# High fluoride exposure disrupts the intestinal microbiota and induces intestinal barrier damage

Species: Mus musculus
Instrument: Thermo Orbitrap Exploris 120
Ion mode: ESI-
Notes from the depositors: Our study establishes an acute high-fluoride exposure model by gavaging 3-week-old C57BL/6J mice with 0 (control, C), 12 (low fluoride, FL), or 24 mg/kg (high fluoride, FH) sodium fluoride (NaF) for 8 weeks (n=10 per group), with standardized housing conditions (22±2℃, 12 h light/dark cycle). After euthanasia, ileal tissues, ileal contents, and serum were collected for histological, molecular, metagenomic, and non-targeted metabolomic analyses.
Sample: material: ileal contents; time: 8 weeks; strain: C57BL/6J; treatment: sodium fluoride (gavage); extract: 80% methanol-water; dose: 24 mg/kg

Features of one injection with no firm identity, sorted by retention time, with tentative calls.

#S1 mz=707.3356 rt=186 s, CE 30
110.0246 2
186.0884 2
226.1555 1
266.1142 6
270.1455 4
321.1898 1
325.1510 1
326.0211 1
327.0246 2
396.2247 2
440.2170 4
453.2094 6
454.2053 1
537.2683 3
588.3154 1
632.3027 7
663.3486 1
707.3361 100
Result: Losses from the precursor: C2H5NO2 to 632.3027. Small ions: 110.0246 C5H4NO2-.

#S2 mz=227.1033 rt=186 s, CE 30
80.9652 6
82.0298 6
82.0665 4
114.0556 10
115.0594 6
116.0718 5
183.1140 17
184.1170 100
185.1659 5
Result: The ion is C10H15N2O4-. May be an in-source fragment. Some main peaks are unassigned, so the spectrum may be mixed.

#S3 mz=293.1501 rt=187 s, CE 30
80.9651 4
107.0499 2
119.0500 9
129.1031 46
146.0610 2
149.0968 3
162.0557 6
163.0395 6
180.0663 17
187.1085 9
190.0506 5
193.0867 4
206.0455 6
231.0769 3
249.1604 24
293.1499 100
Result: C15H21N2O4-; most likely C15H22N2O4 as [M-H]-. No structure assigned. Class: Carboxylic acids and derivatives.
Structure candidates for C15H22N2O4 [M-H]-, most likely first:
- H-Leu-Tyr-OH, CC(C)CC(N)C(=O)NC(Cc1ccc(O)cc1)C(=O)O 30%
- Ile-Tyr, CCC(C)C(N)C(=O)NC(Cc1ccc(O)cc1)C(=O)O 22%
- none of these 48%
Peaks:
- m/z 293.1499 precursor
- m/z 249.1604 C14H21N2O2-
- m/z 231.0769 C12H11N2O3-
- m/z 206.0455 C10H8NO4-
- m/z 193.0867 C11H13O3-
- m/z 190.0506 C10H8NO3-
- m/z 187.1085 C8H15N2O3-
- m/z 180.0663 C9H10NO3-
- m/z 163.0395 C9H7O3-
- m/z 162.0557 C9H8NO2-
- m/z 149.0968 C10H13O-
- m/z 146.0610 C9H8NO-
- m/z 129.1031 C6H13N2O-
- m/z 119.0500 C8H7O-
- m/z 107.0499 C7H7O-

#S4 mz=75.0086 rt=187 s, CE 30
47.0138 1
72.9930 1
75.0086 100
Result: The ion is C2H3O3-. This scan alone may not settle the call.

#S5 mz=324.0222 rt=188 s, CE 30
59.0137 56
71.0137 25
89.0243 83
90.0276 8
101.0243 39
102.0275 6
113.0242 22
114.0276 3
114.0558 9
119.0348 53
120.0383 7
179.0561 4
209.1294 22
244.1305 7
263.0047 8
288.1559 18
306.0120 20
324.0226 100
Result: Tentatively Urothion, CSc1c(C(O)CO)sc2nc3nc(N)[nH]c(=O)c3nc12 (C11H11N5O3S2, [M-H]-). This scan alone may not settle the call. The spectrum may be mixed.
Structure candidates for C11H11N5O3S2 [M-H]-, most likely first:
- Urothion, CSc1c(C(O)CO)sc2nc3nc(N)[nH]c(=O)c3nc12 66%
- none of these 34%
Peaks:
- m/z 324.0226 precursor
- m/z 306.0120 C11H8N5O2S2-
- m/z 179.0561 C7H7N4O2-
- m/z 113.0242 C5H5O3-
- m/z 101.0243 C4H5O3-
- m/z 89.0243 C3H5O3-
- m/z 71.0137 C3H3O2-
- m/z 59.0137 C2H3O2-

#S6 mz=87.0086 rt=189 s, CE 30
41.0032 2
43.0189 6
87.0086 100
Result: The ion is C3H3O3-.
Peaks:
- m/z 87.0086 precursor
- m/z 43.0189 C2H3O-
- m/z 41.0032 C2HO-

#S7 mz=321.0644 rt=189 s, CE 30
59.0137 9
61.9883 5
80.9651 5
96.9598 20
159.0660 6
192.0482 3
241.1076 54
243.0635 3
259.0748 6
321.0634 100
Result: Losses from the precursor: SO3 to 241.1076. Small ions: 159.0660 C7H11O4-, 59.0137 C2H3O2-.

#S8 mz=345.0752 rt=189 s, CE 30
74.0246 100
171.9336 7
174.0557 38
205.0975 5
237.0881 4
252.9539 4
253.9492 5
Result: Small ions: 74.0246 C2H4NO2-. Possible markers: 74.0246 (glycinate). Tentative formulas, best first: C13H17N2O7S- (score 0.29, explains 50%).

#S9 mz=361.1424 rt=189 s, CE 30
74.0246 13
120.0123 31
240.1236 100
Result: Ion formula probably C15H25N2O6S-.
Peaks:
- m/z 240.1236 C12H18NO4-
- m/z 120.0123 C3H6NO2S-
- m/z 74.0246 C2H4NO2-

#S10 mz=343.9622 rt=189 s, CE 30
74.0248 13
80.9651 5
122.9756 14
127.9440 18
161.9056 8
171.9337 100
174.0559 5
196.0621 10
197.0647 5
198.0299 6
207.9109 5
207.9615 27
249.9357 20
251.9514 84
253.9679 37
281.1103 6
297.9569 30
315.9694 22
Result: Reads as inorganic or metal-containing ion.

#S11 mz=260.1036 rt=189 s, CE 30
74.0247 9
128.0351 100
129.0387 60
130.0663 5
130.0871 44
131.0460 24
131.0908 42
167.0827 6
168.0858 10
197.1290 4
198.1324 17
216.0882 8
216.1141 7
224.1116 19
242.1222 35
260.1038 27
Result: Ion formula probably C13H14N3O3-. This scan alone may not settle the call. The spectrum may be mixed.

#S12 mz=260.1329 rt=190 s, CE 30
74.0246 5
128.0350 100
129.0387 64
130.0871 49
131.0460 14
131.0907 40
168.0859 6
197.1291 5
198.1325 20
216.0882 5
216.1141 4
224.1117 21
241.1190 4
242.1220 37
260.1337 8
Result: The ion is C11H19N2O5-. The selected precursor is its M+1 isotope peak.

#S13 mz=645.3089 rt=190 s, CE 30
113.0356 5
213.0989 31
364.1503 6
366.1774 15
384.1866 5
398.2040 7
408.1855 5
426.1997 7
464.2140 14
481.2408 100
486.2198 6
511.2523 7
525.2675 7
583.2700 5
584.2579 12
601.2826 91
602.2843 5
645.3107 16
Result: Small ions: 113.0356 C4H5N2O2-. Tentative formulas, best first: C27H45N6O12- (score 0.31, explains 91%).

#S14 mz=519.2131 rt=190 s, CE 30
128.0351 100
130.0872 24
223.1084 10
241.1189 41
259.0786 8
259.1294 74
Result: Small ions: 130.0872 C6H12NO2-, 128.0351 C5H6NO3-. The spectrum may be mixed.

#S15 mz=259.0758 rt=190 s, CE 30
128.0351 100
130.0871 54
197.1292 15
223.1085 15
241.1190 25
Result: [M-H]- of C10H16N2O4S; a weak lead is PyroGlu-Met, CSCCC(NC(=O)C1CCC(=O)N1)C(=O)O or something close to it. Class: Carboxylic acids and derivatives. This scan alone may not settle the call. The spectrum may be mixed.
Structure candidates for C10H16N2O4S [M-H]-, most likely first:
- PyroGlu-Met, CSCCC(NC(=O)C1CCC(=O)N1)C(=O)O 66%
- none of these 34%
Peaks:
- m/z 130.0871 C6H12NO2-
- m/z 128.0351 C5H6NO3-

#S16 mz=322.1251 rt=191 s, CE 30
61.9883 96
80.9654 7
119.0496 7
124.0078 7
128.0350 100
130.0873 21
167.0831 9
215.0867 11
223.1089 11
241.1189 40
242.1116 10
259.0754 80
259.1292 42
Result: Small ions: 130.0873 C6H12NO2-, 128.0350 C5H6NO3-, 119.0496 C8H7O-.

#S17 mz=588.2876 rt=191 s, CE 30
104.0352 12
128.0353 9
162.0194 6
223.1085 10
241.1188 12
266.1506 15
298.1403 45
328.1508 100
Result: Small ions: 128.0353 C5H6NO3-, 104.0352 C3H6NO3-.

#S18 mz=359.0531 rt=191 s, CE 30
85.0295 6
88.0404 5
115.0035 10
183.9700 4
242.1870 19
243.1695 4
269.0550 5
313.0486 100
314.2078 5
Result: Ion formula probably C15H16ClO8-.
Peaks:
- m/z 313.0486 C14H14ClO6-
- m/z 115.0035 C4H3O4-
- m/z 85.0295 C4H5O2-

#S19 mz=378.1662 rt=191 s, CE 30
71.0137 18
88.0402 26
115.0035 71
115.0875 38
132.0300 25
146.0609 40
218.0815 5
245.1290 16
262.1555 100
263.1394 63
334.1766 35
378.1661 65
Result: [M-H]- of C18H25N3O6; a weak lead is Val-Phe-Asp, CC(C)C(N)C(=O)NC(Cc1ccccc1)C(=O)NC(CC(=O)O)C(=O)O or something close to it. Class: Polypeptides.
Structure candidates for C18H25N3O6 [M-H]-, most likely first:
- Val-Phe-Asp, CC(C)C(N)C(=O)NC(Cc1ccccc1)C(=O)NC(CC(=O)O)C(=O)O 52%
- none of these 48%
Peaks:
- m/z 378.1661 precursor
- m/z 334.1766 C17H24N3O4-
- m/z 263.1394 C14H19N2O3-
- m/z 262.1555 C14H20N3O2-
- m/z 245.1290 C14H17N2O2-
- m/z 218.0815 C12H12NO3-
- m/z 146.0609 C9H8NO-
- m/z 132.0300 C4H6NO4-
- m/z 115.0875 C5H11N2O-
- m/z 115.0035 C4H3O4-
- m/z 88.0402 C3H6NO2-
- m/z 71.0137 C3H3O2-

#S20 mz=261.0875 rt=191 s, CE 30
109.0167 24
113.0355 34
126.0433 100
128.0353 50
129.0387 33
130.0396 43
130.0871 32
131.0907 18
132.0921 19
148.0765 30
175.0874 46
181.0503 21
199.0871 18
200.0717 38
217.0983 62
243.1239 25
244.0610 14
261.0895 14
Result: C13H13N2O4-; most likely C13H14N2O4 as [M-H]-. No structure assigned. Class: Carboxylic acids and derivatives.
Structure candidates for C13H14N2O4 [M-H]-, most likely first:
- O=C(O)CC1NC(=O)C(Cc2ccccc2)NC1=O 38%
- 2-(3-amino-2,5-dioxopyrrolidin-1-yl)-3-phenylpropanoic acid, NC1CC(=O)N(C(Cc2ccccc2)C(=O)O)C1=O 6%
- none of these 56%
Peaks:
- m/z 261.0895 precursor
- m/z 244.0610 C13H10NO4-
- m/z 217.0983 C12H13N2O2-
- m/z 200.0717 C12H10NO2-
- m/z 199.0871 C12H11N2O-
- m/z 181.0503 C9H9O4-
- m/z 175.0874 C10H11N2O-
- m/z 148.0765 C9H10NO-
- m/z 128.0353 C5H6NO3-
- m/z 126.0433 C5H6N2O2-•
- m/z 113.0355 C4H5N2O2-
- m/z 109.0167 C5H3NO2-•

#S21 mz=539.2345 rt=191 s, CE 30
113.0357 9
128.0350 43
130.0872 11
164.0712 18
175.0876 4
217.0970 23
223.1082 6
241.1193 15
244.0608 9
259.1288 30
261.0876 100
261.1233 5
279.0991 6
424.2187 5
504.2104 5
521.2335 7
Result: Small ions: 130.0872 C6H12NO2-, 128.0350 C5H6NO3-, 113.0357 C4H5N2O2-.

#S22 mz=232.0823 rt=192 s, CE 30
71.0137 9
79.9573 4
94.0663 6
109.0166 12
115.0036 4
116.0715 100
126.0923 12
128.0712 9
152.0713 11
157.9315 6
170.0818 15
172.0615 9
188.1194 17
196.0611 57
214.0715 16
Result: Tentatively CC(C)C(NC(=O)C(O)CC(=O)O)C(=O)O (C9H15NO6, [M-H]-). Class: Carboxylic acids and derivatives.
Structure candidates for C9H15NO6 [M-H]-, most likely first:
- CC(C)C(NC(=O)C(O)CC(=O)O)C(=O)O 67%
- CC(C)C(NC(=O)CC(O)C(=O)O)C(=O)O 4%
- none of these 29%
Peaks:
- m/z 214.0715 C9H12NO5-
- m/z 196.0611 C9H10NO4-
- m/z 172.0615 C7H10NO4-
- m/z 170.0818 C8H12NO3-
- m/z 152.0713 C8H10NO2-
- m/z 128.0712 C6H10NO2-
- m/z 126.0923 C7H12NO-
- m/z 116.0715 C5H10NO2-
- m/z 115.0036 C4H3O4-
- m/z 109.0166 C5H3NO2-•
- m/z 94.0663 C6H8N-
- m/z 71.0137 C3H3O2-

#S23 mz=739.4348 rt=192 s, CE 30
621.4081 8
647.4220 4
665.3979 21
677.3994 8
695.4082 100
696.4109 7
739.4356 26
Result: Ion formula probably C34H59N8O10-.
Peaks:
- m/z 739.4356 precursor
- m/z 695.4082 C32H55N8O9-
- m/z 665.3979 C31H53N8O8-

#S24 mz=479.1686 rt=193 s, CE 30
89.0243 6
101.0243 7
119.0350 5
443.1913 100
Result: Ion formula probably C21H32ClO10-. Another ion of the same compound would help confirm this.
Peaks:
- m/z 443.1913 C21H31O10-
- m/z 119.0350 C4H7O4-
- m/z 101.0243 C4H5O3-
- m/z 89.0243 C3H5O3-

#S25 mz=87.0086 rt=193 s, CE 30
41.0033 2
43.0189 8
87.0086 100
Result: The ion is C3H3O3-.
Peaks:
- m/z 87.0086 precursor
- m/z 43.0189 C2H3O-
- m/z 41.0033 C2HO-
